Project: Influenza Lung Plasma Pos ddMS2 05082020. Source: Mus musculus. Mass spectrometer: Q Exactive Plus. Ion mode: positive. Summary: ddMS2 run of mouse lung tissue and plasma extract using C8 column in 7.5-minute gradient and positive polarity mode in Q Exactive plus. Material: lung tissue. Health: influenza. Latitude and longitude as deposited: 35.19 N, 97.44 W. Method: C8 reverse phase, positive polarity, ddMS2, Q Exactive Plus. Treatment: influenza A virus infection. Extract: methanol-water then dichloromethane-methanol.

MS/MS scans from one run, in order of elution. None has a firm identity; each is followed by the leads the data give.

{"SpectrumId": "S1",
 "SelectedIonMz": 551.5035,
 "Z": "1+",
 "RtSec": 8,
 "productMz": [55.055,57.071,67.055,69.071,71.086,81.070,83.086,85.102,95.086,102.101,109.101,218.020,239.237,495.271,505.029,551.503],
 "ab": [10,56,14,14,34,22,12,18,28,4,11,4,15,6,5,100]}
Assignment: Ion formula probably C35H67O4+.
Peak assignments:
- 551.503 = C35H67O4+ precursor
- 239.237 = C16H31O+
- 109.101 = C8H13+
- 95.086 = C7H11+
- 85.102 = C6H13+
- 83.086 = C6H11+
- 81.070 = C6H9+
- 71.086 = C5H11+
- 69.071 = C5H9+
- 67.055 = C5H7+
- 57.071 = C4H9+
- 55.055 = C4H7+

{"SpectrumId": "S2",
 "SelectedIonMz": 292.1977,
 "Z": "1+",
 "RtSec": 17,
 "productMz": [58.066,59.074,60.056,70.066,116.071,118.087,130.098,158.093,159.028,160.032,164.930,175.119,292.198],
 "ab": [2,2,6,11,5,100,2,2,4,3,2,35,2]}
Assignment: Low-mass fragments fit 70.066 C4H8N+.

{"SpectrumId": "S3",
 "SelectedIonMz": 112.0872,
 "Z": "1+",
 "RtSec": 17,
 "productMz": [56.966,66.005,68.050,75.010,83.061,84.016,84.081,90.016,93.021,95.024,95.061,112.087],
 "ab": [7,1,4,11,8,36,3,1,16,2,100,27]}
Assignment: Ion formula probably C5H10N3+. This spectrum alone may not be enough to confirm it.
Ranked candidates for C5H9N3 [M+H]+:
- Histamine, NCCc1c[nH]cn1: 17%
- 5-imino-3,4-dihydro-2H-pyridin-6-amine, N=C1CCCN=C1N: 10%
- not listed: 73%
Peak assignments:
- 112.087 = C5H10N3+ precursor
- 95.061 = C5H7N2+ loss of NH3
- 83.061 = C4H7N2+ loss of CH3N
- 68.050 = C4H6N+ loss of CH4N2

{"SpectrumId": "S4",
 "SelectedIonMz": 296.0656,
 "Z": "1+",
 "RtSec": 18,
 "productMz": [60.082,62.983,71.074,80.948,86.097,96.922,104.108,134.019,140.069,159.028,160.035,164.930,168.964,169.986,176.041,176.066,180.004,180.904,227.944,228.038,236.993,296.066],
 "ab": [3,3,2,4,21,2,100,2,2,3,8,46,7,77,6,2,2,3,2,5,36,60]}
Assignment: Likely Glycero-3-phosphocholine, C[N+](C)(C)CCOP(=O)([O-])OCC(O)CO (C8H20NO6P, [M+K]+). Class: Glycerophospholipids. A better scan would help confirm this.
Ranked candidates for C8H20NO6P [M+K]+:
- Glycero-3-phosphocholine, C[N+](C)(C)CCOP(=O)([O-])OCC(O)CO: 89%
- not listed: 11%
Peak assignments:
- 296.066 = C8H20KNO6P+ precursor
- 236.993 = C5H11KO6P+ (*CCOP(=O)([O-])OCC(O)CO)
- 104.108 = C5H14NO+ choline
- 86.097 = C5H12N+

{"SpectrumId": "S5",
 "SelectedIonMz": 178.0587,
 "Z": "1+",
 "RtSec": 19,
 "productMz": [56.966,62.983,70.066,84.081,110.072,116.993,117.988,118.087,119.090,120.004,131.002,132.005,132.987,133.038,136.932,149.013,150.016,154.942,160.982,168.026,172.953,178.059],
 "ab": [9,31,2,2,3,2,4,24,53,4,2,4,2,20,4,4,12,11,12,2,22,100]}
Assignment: Ion formula C6H9N3NaO2+; adduct and structure open. Much of the strong signal is not assigned to this ion.

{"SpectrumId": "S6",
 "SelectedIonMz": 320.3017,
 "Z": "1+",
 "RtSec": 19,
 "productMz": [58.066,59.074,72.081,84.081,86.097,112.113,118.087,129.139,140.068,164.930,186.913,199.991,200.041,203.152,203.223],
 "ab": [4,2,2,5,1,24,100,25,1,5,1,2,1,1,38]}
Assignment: Low-mass fragments fit 129.139 C7H17N2+, 118.087 C5H12NO2+, 112.113 C7H14N+, 84.081 C5H10N+.

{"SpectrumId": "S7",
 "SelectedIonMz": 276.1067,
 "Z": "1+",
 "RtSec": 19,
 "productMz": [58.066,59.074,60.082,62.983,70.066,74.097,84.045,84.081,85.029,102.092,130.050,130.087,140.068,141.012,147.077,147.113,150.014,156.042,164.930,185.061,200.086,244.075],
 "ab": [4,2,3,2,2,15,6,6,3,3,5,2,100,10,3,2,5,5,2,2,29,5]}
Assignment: Ion formula probably C10H15N5NaO3+. Another ion of the same compound would help confirm this.
Peak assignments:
- 156.042 = C8H7NNaO+
- 140.068 = C5H11NNaO2+
- 130.050 = C5H8NO3+
- 84.081 = C5H10N+
- 84.045 = C4H6NO+
- 74.097 = C4H12N+
- 58.066 = C3H8N+

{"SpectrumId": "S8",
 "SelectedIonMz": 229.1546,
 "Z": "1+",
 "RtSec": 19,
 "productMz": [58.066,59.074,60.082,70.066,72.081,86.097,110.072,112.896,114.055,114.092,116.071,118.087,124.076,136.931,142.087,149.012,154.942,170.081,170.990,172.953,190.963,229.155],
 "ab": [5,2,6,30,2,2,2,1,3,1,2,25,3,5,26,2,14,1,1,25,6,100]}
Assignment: Ion formula probably C11H21N2O3+. Class: Carboxylic acids and derivatives.
Ranked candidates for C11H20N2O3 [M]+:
- Tmap, CC(C(=O)N1CCCC1C(=O)[O-])[N+](C)(C)C: 24%
- not listed: 76%
Peak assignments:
- 229.155 = C11H21N2O3+ precursor
- 170.081 = C8H12NO3+ loss of C3H9N
- 142.087 = C7H12NO2+ loss of C4H9NO
- 124.076 = C7H10NO+
- 118.087 = C5H12NO2+
- 116.071 = C5H10NO2+
- 114.055 = C5H8NO2+
- 86.097 = C5H12N+
- 72.081 = C4H10N+
- 70.066 = C4H8N+
- 60.082 = C3H10N+
- 58.066 = C3H8N+

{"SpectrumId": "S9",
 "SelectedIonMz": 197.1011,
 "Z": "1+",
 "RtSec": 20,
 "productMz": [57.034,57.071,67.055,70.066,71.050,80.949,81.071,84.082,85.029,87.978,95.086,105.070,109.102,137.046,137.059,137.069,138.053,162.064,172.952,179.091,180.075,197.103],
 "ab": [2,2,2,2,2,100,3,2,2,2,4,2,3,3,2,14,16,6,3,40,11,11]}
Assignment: Ion formula C6H14N4NaO2+; adduct and structure open.

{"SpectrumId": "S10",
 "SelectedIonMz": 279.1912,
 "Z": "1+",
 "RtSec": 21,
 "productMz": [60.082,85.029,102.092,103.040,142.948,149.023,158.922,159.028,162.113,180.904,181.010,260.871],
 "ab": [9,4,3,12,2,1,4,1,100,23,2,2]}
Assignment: Ion formula probably C12H27N2O5+. Another ion of the same compound would help confirm this.
Peak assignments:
- 162.113 = C7H16NO3+
- 103.040 = C4H7O3+
- 85.029 = C4H5O2+
- 60.082 = C3H10N+

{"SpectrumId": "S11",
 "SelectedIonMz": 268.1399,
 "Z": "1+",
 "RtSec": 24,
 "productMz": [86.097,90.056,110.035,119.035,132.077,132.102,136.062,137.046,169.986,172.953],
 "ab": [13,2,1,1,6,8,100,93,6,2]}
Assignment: Likely formula C11H17N5O3 ([M+H]+, ion C11H18N5O3+). A better scan would help confirm this.
Peak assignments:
- 137.046 = C5H5N4O+
- 136.062 = C5H6N5+
- 132.102 = C6H14NO2+
- 132.077 = C4H10N3O2+
- 86.097 = C5H12N+

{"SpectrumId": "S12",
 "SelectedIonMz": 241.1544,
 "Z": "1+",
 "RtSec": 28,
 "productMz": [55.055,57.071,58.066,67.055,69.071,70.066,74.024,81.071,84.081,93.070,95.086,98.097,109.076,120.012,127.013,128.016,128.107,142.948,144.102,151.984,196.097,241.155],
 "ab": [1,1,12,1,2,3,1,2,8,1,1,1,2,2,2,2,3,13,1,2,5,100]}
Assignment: Ion formula probably C12H21N2O3+. A better scan would help confirm this.
Peak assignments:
- 241.155 = C12H21N2O3+ precursor
- 196.097 = C10H14NO3+ loss of C2H7N
- 144.102 = C7H14NO2+ loss of C5H7NO
- 128.107 = C7H14NO+
- 109.076 = C6H9N2+
- 98.097 = C6H12N+
- 95.086 = C7H11+
- 93.070 = C7H9+
- 84.081 = C5H10N+
- 81.071 = C6H9+
- 74.024 = C2H4NO2+
- 70.066 = C4H8N+
- 69.071 = C5H9+
- 67.055 = C5H7+
- 58.066 = C3H8N+
- 57.071 = C4H9+
- 55.055 = C4H7+

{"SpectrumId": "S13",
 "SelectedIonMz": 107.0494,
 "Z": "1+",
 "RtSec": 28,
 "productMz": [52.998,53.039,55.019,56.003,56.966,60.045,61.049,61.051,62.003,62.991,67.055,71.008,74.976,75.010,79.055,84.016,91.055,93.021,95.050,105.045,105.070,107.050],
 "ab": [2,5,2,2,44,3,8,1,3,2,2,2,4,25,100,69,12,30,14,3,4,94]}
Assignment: Ion formula C7H7O+; adduct and structure open.

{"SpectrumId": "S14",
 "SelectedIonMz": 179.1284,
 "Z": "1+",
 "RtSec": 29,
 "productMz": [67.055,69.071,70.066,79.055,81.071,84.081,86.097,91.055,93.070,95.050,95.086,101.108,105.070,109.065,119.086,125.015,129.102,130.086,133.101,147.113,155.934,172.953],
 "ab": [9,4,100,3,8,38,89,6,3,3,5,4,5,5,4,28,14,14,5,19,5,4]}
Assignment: Low-mass fragments fit 147.113 C6H15N2O2+, 86.097 C5H12N+, 84.081 C5H10N+, 70.066 C4H8N+. Tentative formulas, best first: C9H15N4+ 0.41.

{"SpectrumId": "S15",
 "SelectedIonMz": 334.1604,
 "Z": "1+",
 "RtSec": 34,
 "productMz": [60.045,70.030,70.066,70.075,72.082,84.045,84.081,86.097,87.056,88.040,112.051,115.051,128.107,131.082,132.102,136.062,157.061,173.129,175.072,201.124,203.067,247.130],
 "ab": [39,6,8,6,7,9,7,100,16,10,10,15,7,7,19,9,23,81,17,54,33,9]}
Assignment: Likely formula C13H23N3O7 ([M+H]+, ion C13H24N3O7+).
Ranked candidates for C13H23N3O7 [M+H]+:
- Ser-Leu-Asp, CC(C)CC(NC(=O)C(N)CO)C(=O)NC(CC(=O)O)C(=O)O: 11%
- Ser-Ile-Asp, CCC(C)C(NC(=O)C(N)CO)C(=O)NC(CC(=O)O)C(=O)O: 3%
- not listed: 86%
Peak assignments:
- 247.130 = C10H19N2O5+ loss of C3H5NO2
- 203.067 = C7H11N2O5+
- 201.124 = C9H17N2O3+
- 175.072 = C6H11N2O4+
- 173.129 = C8H17N2O2+
- 157.061 = C6H9N2O3+
- 132.102 = C6H14NO2+
- 131.082 = C5H11N2O2+
- 128.107 = C7H14NO+
- 115.051 = C4H7N2O2+
- 112.051 = C4H6N3O+
- 88.040 = C3H6NO2+
- 87.056 = C3H7N2O+
- 86.097 = C5H12N+
- 84.081 = C5H10N+
- 84.045 = C4H6NO+
- 72.082 = C4H10N+
- 70.066 = C4H8N+
- 70.030 = C3H4NO+
- 60.045 = C2H6NO+

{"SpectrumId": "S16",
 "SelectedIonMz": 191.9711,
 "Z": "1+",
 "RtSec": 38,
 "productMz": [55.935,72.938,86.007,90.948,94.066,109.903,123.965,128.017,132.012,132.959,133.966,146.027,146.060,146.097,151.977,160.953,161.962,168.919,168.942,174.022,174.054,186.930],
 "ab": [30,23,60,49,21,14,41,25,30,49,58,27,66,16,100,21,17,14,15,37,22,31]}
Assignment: Mass differences fit CH2O to 161.962.

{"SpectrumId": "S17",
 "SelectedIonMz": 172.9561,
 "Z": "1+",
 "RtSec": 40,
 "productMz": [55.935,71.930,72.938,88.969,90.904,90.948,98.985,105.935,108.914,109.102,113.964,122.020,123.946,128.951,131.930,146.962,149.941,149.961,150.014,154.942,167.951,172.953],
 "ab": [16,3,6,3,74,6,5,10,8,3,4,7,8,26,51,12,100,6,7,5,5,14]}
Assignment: Reads as inorganic or metal-containing ion.

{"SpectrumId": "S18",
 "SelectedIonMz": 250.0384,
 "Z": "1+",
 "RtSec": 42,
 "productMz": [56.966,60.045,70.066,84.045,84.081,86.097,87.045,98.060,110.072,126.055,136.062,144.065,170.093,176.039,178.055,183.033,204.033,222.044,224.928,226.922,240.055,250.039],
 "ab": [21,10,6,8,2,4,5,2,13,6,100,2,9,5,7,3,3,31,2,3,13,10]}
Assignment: Ion formula probably C8H12NO6S+. This spectrum alone may not be enough to confirm it.
Ranked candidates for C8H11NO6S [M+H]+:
- 2-(2-carboxyethyl)-1,3-thiazolidine-2,4-dicarboxylic acid, O=C(O)CCC1(C(=O)O)NC(C(=O)O)CS1: 20%
- O=C(O)CCC(=NC(CS)C(=O)O)C(=O)O (in silico): 4%
- not listed: 76%
Peak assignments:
- 250.039 = C8H12NO6S+ precursor
- 222.044 = C7H12NO5S+ loss of CO
- 178.055 = C6H12NO3S+ loss of C2O3
- 176.039 = C6H10NO3S+ loss of C2H2O3
- 136.062 = C4H10NO4+
- 126.055 = C6H8NO2+
- 87.045 = C4H7O2+
- 84.045 = C4H6NO+
- 70.066 = C4H8N+
- 60.045 = C2H6NO+

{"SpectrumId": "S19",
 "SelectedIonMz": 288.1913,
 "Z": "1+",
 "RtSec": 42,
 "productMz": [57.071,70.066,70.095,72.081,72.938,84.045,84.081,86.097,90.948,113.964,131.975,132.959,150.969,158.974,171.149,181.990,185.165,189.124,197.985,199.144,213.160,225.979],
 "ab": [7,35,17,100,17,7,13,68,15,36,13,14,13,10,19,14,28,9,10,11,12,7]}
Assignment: Likely formula C13H25N3O4 ([M+H]+, ion C13H26N3O4+).
Ranked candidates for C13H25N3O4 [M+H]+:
- Val-Ile-Gly, CCC(C)C(NC(=O)C(N)C(C)C)C(=O)NCC(=O)O: 21%
- Ile-Val-Gly, CCC(C)C(N)C(=O)NC(C(=O)NCC(=O)O)C(C)C: 9%
- Val-Gly-Ile, CCC(C)C(NC(=O)CNC(=O)C(N)C(C)C)C(=O)O: 7%
- Val-Leu-Gly, CC(C)CC(NC(=O)C(N)C(C)C)C(=O)NCC(=O)O: 5%
- Val-Val-Ala, CC(NC(=O)C(NC(=O)C(N)C(C)C)C(C)C)C(=O)O: 5%
- not listed: 53%
Peak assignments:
- 213.160 = C11H21N2O2+ loss of C2H5NO2
- 189.124 = C8H17N2O3+ loss of C5H9NO
- 185.165 = C10H21N2O+
- 171.149 = C9H19N2O+
- 86.097 = C5H12N+
- 84.081 = C5H10N+
- 84.045 = C4H6NO+
- 72.081 = C4H10N+
- 70.066 = C4H8N+
- 57.071 = C4H9+

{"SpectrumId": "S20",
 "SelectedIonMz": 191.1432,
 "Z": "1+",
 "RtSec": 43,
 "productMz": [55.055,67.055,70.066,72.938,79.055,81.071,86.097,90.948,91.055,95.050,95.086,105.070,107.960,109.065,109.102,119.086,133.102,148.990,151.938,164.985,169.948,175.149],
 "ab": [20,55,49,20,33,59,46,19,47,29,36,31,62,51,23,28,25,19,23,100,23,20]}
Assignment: Low-mass fragments fit 133.102 C10H13+, 119.086 C9H11+, 109.102 C8H13+, 109.065 C7H9O+, 105.070 C8H9+, 95.086 C7H11+, 95.050 C6H7O+, 91.055 C7H7+, 81.071 C6H9+, 79.055 C6H7+, 67.055 C5H7+, 55.055 C4H7+.

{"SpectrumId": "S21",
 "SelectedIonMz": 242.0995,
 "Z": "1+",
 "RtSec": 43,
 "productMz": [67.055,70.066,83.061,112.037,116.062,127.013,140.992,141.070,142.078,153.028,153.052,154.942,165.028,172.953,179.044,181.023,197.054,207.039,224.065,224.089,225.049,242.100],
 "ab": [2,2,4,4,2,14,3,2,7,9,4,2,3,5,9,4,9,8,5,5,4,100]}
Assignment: Ion formula C9H17NNaO5+; adduct and structure open.

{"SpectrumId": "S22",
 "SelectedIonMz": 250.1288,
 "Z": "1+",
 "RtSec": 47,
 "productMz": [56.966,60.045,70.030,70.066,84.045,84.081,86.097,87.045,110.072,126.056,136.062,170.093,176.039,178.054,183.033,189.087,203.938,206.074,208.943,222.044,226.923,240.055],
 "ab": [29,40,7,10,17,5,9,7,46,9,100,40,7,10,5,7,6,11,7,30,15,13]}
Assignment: Low-mass fragments fit 170.093 C7H12N3O2+, 110.072 C5H8N3+, 87.045 C4H7O2+, 86.097 C5H12N+, 84.081 C5H10N+, 84.045 C4H6NO+, 70.066 C4H8N+, 70.030 C3H4NO+, 60.045 C2H6NO+. Tentative formulas, best first: C11H16N5O2+ 0.17.
